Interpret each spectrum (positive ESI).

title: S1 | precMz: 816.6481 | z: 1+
184.038 (999) (C4H11NO5P+)
184.992 (70)
186.052 (48)
798.746 (65)
END
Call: Ion formula probably C46H91NO8P+. This scan alone may not settle the call. Estimated probability 0.72. Retention 1379 s.

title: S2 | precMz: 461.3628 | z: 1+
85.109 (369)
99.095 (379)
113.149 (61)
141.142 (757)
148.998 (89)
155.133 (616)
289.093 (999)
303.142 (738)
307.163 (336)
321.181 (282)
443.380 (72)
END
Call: Ion formula C29H49O4+; adduct and structure open. This scan alone may not settle the call. Much of the strong signal is not assigned to this ion. Retention 1383 s.

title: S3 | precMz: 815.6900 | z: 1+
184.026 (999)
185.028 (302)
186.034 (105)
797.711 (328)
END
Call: Ion formula probably C47H94N2O6P+. The selected precursor is its M+2 isotope peak. Retention 1390 s.

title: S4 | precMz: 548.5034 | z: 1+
419.351 (55)
475.451 (999) (C32H59O2+ (C3H7NO lost))
530.704 (73)
531.490 (166)
END
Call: [M+NH4]+ of C35H62O3; probably Irganox 1076, CCCCCCCCCCCCCCCCCCOC(=O)CCc1cc(C(C)(C)C)c(O)c(C(C)(C)C)c1 or a near isomer. Class: Fatty Acyls. This scan alone may not settle the call. Estimated probability 0.78. Retention 1394 s.
Possible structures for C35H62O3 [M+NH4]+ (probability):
  Irganox 1076, CCCCCCCCCCCCCCCCCCOC(=O)CCc1cc(C(C)(C)C)c(O)c(C(C)(C)C)c1: 0.78
  not listed: 0.22

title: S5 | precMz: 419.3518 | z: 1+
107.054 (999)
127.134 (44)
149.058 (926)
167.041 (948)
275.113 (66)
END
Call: Ion formula probably C27H47O3+. This scan alone may not settle the call. Much of the strong signal is not assigned to this ion. Retention 1396 s.

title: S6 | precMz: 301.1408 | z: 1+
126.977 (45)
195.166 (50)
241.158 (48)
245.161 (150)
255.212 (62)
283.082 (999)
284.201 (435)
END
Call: Ion formula probably C16H22NaO4+. This scan alone may not settle the call. Retention 1399 s.

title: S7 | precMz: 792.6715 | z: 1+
252.269 (119) (C17H34N+)
264.269 (999) (C18H34N+)
282.280 (106) (C18H36NO+)
614.625 (44) (C42H80NO+)
END
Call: Likely the lipid HexCer 42:2;O2 (C48H91NO8, [M+H-H2O]+). Estimated probability 0.73. Retention 1401 s.

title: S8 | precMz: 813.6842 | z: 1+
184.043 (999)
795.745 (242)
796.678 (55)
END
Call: Likely the lipid SM 42:2;O2 (C47H93N2O6P, [M+H]+). This scan alone may not settle the call. Estimated probability 0.83. Retention 1404 s.

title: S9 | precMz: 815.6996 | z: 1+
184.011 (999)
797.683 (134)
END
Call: Ion formula probably C47H96N2O6P+. This scan alone may not settle the call. Retention 1407 s.

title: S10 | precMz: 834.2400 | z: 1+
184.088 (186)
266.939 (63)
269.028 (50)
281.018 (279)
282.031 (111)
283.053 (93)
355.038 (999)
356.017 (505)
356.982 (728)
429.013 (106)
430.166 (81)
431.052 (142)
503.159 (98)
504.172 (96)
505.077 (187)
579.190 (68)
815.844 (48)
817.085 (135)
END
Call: Likely siloxane background ion. This scan alone may not settle the call. Estimated probability 0.93. Retention 1410 s.

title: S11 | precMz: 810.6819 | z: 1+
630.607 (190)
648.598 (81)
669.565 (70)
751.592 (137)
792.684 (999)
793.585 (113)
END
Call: Ion formula probably C48H92NO8+. Much of the strong signal is not assigned to this ion. Retention 1413 s.

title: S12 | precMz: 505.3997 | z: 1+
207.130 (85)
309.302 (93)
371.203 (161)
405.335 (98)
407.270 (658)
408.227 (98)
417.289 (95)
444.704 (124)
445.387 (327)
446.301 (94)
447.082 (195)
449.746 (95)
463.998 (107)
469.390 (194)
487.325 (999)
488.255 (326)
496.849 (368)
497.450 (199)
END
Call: Ion formula probably C30H53N2O4+. This scan alone may not settle the call. Retention 1420 s.

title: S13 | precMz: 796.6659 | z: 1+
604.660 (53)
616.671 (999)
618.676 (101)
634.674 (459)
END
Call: Ion formula C47H90NO8+; adduct and structure open. This scan alone may not settle the call. Retention 1421 s.

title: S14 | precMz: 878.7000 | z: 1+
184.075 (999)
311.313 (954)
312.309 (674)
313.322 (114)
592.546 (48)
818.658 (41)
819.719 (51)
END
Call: Likely the lipid PC O-44:5 (C52H96NO7P, [M+H]+). Much of the strong signal is not assigned to this ion. Retention 1427 s.

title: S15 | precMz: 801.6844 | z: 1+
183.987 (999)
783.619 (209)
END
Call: Ion formula probably C46H94N2O6P+. Retention 1427 s.

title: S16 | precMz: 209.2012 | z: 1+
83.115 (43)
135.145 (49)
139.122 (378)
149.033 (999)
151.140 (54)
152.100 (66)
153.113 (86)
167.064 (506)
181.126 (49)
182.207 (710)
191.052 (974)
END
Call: Ion formula C13H25N2+; adduct and structure open. This scan alone may not settle the call. Much of the strong signal is not assigned to this ion. Retention 1428 s.

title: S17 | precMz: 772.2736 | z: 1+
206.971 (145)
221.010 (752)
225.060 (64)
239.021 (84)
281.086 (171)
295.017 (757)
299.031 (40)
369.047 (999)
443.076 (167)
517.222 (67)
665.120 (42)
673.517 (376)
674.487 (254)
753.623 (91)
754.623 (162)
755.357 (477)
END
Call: Likely siloxane background ion. This scan alone may not settle the call. Estimated probability 0.93. Retention 1434 s.

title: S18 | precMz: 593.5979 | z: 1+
309.327 (256) (C20H41N2+)
310.311 (999) (C20H40NO+)
327.338 (432) (C20H43N2O+)
END
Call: [M+H]+ of C38H76N2O2; probably CCCCCCCCCCCCCCCCCC(=O)NCCNC(=O)CCCCCCCCCCCCCCCCC or a near isomer. Class: Fatty Acyls. Estimated probability 0.75. Retention 1434 s.
Possible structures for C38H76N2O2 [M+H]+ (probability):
  CCCCCCCCCCCCCCCCCC(=O)NCCNC(=O)CCCCCCCCCCCCCCCCC: 0.75
  not listed: 0.25

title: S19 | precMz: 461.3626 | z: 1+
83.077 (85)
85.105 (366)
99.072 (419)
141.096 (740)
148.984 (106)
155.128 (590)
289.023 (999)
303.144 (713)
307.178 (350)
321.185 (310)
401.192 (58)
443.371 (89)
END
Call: Ion formula C29H49O4+; adduct and structure open. This scan alone may not settle the call. Much of the strong signal is not assigned to this ion. Retention 1438 s.

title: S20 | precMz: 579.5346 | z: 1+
95.085 (344) (C7H11+)
96.089 (18)
97.101 (151) (C7H13+)
109.101 (263) (C8H13+)
110.105 (17)
111.117 (82) (C8H15+)
123.117 (169) (C9H15+)
125.133 (25) (C9H17+)
137.133 (87) (C10H17+)
151.148 (38) (C11H19+)
165.164 (21) (C12H21+)
221.227 (27) (C16H29+)
239.237 (143) (C16H31O+)
240.241 (17)
249.258 (24) (C18H33+)
267.269 (85) (C18H35O+)
579.536 (999) (C37H71O4+ (precursor))
END
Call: Ion formula probably C37H71O4+. Retention 1442 s.

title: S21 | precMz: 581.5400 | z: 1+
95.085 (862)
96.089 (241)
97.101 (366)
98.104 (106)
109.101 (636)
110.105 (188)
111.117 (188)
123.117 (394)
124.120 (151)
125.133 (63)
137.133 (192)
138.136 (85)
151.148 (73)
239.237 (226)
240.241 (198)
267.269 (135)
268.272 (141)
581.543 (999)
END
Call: By mass alone: 151.148 C11H19+, 137.133 C10H17+, 125.133 C9H17+, 123.117 C9H15+, 111.117 C8H15+, 109.101 C8H13+, 97.101 C7H13+, 95.085 C7H11+. Formula candidates: C39H69N2O+ (65% of fragment height). Retention 1446 s.

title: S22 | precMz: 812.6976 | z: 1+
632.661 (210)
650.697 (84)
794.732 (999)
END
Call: Ion formula probably C48H94NO8+. Much of the strong signal is not assigned to this ion. Retention 1459 s.

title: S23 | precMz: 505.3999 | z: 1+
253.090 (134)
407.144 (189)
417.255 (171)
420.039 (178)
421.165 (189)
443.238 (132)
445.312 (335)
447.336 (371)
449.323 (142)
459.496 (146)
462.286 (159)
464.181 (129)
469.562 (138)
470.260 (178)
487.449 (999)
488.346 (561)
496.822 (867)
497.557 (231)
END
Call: Ion formula probably C30H53N2O4+. This scan alone may not settle the call. Retention 1462 s.

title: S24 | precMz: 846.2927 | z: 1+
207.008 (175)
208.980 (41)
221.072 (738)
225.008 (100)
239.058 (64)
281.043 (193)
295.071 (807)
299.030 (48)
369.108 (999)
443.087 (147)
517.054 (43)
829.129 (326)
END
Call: Likely siloxane background ion. This scan alone may not settle the call. Estimated probability 0.93. Retention 1465 s.

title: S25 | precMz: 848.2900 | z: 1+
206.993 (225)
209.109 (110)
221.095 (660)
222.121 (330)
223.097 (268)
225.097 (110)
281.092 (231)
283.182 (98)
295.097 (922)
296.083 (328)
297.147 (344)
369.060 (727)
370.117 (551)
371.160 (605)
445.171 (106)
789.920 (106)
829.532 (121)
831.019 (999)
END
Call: Likely siloxane background ion. This scan alone may not settle the call. Estimated probability 0.93. Retention 1470 s.

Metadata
Organism: Homo sapiens
Acquired on: LTQ Velos ETD
Study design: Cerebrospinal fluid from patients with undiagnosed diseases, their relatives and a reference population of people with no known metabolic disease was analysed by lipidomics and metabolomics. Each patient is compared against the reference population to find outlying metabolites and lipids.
Sample metadata: clinical group: reference population, no known metabolic disease; method: LC-MS/MS lipidomics, positive mode; material: cerebrospinal fluid
Data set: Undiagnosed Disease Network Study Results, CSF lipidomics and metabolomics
